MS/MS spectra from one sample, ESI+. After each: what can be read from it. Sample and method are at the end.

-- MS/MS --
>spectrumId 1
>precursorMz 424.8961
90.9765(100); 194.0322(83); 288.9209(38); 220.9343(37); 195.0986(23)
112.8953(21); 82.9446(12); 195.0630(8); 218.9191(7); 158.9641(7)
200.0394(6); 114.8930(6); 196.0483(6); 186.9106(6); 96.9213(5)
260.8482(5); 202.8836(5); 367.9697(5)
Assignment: Reads as inorganic or metal-containing ion. Confidence 0.65.

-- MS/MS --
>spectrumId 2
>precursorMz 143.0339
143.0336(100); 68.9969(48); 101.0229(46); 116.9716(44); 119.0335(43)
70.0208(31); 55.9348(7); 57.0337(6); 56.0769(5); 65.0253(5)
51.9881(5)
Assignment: C6H7O4+; most likely C6H6O4 as [M+H]+. No structure assigned.

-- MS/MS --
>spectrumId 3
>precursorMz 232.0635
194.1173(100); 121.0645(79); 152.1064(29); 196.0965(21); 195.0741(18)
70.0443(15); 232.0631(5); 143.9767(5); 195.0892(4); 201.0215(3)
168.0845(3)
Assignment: Tentative composition C9H14NO4S+. This spectrum alone may not be enough to confirm it. Some main peaks are unassigned, so the spectrum may be mixed.
